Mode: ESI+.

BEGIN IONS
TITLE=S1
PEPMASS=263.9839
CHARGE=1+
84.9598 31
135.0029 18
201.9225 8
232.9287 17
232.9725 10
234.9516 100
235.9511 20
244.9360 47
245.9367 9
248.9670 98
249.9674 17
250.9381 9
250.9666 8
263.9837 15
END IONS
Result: Likely inorganic or metal-containing ion. Estimated probability 0.65. Eluted at 0.4 min.

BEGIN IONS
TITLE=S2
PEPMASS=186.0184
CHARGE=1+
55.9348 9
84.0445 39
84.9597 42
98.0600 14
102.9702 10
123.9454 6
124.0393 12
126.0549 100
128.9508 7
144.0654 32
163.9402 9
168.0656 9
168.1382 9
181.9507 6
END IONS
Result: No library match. No confident formula. Low-mass fragments fit 124.0393 C6H6NO2+. Eluted at 0.8 min.

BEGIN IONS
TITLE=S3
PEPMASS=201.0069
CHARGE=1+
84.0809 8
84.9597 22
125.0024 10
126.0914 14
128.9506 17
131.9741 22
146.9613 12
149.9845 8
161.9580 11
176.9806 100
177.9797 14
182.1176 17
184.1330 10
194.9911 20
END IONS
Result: Likely inorganic or metal-containing ion. Estimated probability 0.80. Eluted at 2.7 min.

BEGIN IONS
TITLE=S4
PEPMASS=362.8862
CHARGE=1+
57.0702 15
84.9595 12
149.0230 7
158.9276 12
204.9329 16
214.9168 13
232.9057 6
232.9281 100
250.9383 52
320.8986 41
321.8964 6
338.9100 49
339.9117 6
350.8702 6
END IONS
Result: Likely inorganic or metal-containing ion. Estimated probability 0.80. Eluted at 2.9 min.

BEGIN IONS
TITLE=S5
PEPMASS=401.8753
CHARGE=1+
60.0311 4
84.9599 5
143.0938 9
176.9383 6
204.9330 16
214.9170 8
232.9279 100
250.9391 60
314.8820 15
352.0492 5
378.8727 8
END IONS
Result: Likely inorganic or metal-containing ion. Estimated probability 0.80. Eluted at 3.0 min.

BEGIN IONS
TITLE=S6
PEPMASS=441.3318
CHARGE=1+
50.9396 3
79.9048 3
81.0697 5 C6H9+
84.0809 5 C5H10N+
89.0596 4
90.9765 5
102.0912 100 C5H12NO+
123.1167 25 C9H15+
184.1700 5 C11H22NO+
382.8638 6
441.3302 29 C24H45N2O5+ (precursor)
END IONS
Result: Ion C24H45N2O5+, likely [M+H]+ of C24H44N2O5; structure open. Estimated probability 0.87. Eluted at 3.3 min.
Structure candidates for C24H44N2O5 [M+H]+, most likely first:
CC1(C)CC(OC(=O)CCC(=O)OC2CC(C)(C)N(CCO)C(C)(C)C2)CC(C)(C)N1 (in silico) (16%)
other (84%)

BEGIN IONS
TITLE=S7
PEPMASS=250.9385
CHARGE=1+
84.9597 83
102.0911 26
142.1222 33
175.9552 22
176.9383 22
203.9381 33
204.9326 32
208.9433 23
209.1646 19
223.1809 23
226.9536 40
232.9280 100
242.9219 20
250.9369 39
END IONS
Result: Likely inorganic or metal-containing ion. Estimated probability 0.80. Eluted at 3.3 min.

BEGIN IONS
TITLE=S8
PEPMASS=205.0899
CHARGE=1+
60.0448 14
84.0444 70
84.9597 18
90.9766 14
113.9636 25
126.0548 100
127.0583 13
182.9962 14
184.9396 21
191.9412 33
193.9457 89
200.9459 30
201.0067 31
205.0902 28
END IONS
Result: Ion formula C8H14NO5+; adduct and structure open. The selected precursor is its M+1 isotope peak. Eluted at 4.1 min.

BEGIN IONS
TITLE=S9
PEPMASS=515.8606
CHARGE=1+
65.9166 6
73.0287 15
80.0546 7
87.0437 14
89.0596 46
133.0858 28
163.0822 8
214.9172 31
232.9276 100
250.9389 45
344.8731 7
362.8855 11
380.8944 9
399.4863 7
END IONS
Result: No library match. No confident formula. Low-mass fragments fit 133.0858 C6H13O3+, 89.0596 C4H9O2+, 87.0437 C4H7O2+, 73.0287 C3H5O2+. Eluted at 4.6 min.

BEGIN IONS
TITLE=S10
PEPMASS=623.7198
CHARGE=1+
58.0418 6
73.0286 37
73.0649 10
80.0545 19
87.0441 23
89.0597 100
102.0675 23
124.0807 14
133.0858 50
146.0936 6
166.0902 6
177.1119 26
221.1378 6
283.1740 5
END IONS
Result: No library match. No confident formula. Low-mass fragments fit 133.0858 C6H13O3+, 89.0597 C4H9O2+, 87.0441 C4H7O2+, 73.0649 C4H9O+, 73.0286 C3H5O2+. Eluted at 4.7 min.

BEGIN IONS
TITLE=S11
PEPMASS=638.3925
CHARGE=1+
58.0417 6
73.0285 32 C3H5O2+
73.0650 14 C4H9O+
80.0544 13
87.0440 21 C4H7O2+
89.0596 100 C4H9O2+
102.0675 17
117.0913 4 C6H13O2+
124.0802 16
133.0859 51 C6H13O3+
146.0934 4
177.1118 18 C8H17O4+
221.1374 6 C10H21O5+
283.1756 4 C12H27O7+
END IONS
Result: Best ion formula, uncertain: C27H60NO15+. Estimated probability 0.71. Eluted at 5.2 min.
Structure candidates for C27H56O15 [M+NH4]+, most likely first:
OCCOCCOCCOCCOCCOCCOCC(O)COCCOCCOCCOCCOCCOCCO (in silico) (11%)
COC(O)COCCOCCOCCOCCOCCOCCOCCOCCOCCOCCOCCOCCO (4%)
other (85%)

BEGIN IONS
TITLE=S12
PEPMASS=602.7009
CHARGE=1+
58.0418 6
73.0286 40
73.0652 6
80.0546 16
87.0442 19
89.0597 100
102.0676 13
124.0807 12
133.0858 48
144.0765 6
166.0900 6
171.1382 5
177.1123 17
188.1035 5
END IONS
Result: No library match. No confident formula. Low-mass fragments fit 144.0765 C5H10N3O2+, 133.0858 C6H13O3+, 89.0597 C4H9O2+, 87.0442 C4H7O2+, 73.0652 C4H9O+, 73.0286 C3H5O2+. Eluted at 5.3 min.

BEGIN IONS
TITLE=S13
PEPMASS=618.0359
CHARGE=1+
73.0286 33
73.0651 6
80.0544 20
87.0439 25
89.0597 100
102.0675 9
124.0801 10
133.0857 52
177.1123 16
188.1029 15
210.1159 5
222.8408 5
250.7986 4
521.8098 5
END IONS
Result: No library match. No confident formula. Low-mass fragments fit 89.0597 C4H9O2+, 87.0439 C4H7O2+, 73.0651 C4H9O+, 73.0286 C3H5O2+. Eluted at 5.3 min.

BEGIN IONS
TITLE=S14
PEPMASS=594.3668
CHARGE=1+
58.0417 5
73.0285 38 C3H5O2+
73.0651 6 C4H9O+
80.0544 7
87.0440 16 C4H7O2+
89.0597 100 C4H9O2+
102.0673 18
117.0910 5 C6H13O2+
124.0807 13
133.0858 56 C6H13O3+
146.0939 5
177.1118 16 C8H17O4+
199.1250 5
447.3513 5
END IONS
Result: Best ion formula, uncertain: C25H56NO14+. Estimated probability 0.51. Eluted at 5.8 min.
Structure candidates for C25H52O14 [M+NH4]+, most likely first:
OCCOCCOCCOCCOCCOCCOCOCCOCCOCCOCCOCCOCCO (in silico) (11%)
other (89%)

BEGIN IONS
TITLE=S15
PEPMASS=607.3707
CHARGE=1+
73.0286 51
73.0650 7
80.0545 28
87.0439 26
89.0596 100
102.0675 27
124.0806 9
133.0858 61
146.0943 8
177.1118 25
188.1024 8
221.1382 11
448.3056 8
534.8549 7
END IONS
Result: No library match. No confident formula. Low-mass fragments fit 133.0858 C6H13O3+, 89.0596 C4H9O2+, 87.0439 C4H7O2+, 73.0650 C4H9O+, 73.0286 C3H5O2+. Eluted at 5.8 min.

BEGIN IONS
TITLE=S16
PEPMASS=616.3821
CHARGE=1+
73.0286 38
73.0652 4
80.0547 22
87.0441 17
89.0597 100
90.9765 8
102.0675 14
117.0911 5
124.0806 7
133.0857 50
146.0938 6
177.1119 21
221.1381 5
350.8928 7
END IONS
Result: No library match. Candidate ion formulas, none certain: C35H54NO8+ (score 0.16, explains 67%); C28H59NO11P+ (score 0.15, explains 73%). Low-mass fragments fit 133.0857 C6H13O3+, 117.0911 C6H13O2+, 89.0597 C4H9O2+, 87.0441 C4H7O2+, 73.0286 C3H5O2+. Eluted at 5.9 min.

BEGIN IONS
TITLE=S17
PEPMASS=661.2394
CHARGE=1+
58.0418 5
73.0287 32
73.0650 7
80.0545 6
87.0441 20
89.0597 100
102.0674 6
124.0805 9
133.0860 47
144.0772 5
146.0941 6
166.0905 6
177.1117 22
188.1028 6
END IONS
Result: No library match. No confident formula. Low-mass fragments fit 133.0860 C6H13O3+, 89.0597 C4H9O2+, 87.0441 C4H7O2+, 73.0650 C4H9O+, 73.0287 C3H5O2+. Eluted at 6.0 min.

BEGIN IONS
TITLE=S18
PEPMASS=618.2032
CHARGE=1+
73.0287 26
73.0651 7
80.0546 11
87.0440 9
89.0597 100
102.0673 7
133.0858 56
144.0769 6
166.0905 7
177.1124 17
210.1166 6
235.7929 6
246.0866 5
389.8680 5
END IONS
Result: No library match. No confident formula. Low-mass fragments fit 133.0858 C6H13O3+, 89.0597 C4H9O2+, 87.0440 C4H7O2+, 73.0651 C4H9O+, 73.0287 C3H5O2+. Eluted at 6.1 min.

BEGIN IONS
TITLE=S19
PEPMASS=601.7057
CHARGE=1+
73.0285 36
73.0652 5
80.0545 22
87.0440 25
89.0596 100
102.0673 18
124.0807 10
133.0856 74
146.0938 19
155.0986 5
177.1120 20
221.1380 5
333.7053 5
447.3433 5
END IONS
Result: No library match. No confident formula. Low-mass fragments fit 89.0596 C4H9O2+, 87.0440 C4H7O2+, 73.0652 C4H9O+, 73.0285 C3H5O2+. Eluted at 6.4 min.

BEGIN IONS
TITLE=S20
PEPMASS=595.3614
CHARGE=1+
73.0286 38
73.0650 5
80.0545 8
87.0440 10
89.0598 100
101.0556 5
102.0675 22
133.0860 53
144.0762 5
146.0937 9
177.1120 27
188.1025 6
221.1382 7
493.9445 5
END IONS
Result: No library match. No confident formula. Low-mass fragments fit 144.0762 C5H10N3O2+, 133.0860 C6H13O3+, 89.0598 C4H9O2+, 87.0440 C4H7O2+, 73.0650 C4H9O+, 73.0286 C3H5O2+. Eluted at 6.4 min.

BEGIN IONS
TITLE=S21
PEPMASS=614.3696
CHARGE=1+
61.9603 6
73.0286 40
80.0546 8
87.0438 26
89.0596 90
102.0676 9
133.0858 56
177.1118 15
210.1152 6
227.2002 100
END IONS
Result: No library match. Candidate ion formulas, none certain: C35H52NO8+ (score 0.34, explains 85%). Low-mass fragments fit 133.0858 C6H13O3+, 89.0596 C4H9O2+, 87.0438 C4H7O2+, 73.0286 C3H5O2+. Eluted at 6.6 min.

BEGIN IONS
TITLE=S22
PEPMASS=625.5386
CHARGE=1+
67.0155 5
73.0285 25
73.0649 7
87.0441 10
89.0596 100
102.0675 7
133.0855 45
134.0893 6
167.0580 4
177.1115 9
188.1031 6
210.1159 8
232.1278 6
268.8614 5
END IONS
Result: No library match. No confident formula. Low-mass fragments fit 89.0596 C4H9O2+, 87.0441 C4H7O2+, 73.0649 C4H9O+, 73.0285 C3H5O2+. Eluted at 7.1 min.

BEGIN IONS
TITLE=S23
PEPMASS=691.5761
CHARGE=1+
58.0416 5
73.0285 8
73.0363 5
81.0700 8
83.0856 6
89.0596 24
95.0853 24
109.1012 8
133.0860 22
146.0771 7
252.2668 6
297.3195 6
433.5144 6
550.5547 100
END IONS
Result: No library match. No confident formula. Low-mass fragments fit 133.0860 C6H13O3+, 109.1012 C8H13+, 95.0853 C7H11+, 89.0596 C4H9O2+, 83.0856 C6H11+, 81.0700 C6H9+, 73.0285 C3H5O2+. Eluted at 7.8 min.

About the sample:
Acquired on: Q Exactive
Study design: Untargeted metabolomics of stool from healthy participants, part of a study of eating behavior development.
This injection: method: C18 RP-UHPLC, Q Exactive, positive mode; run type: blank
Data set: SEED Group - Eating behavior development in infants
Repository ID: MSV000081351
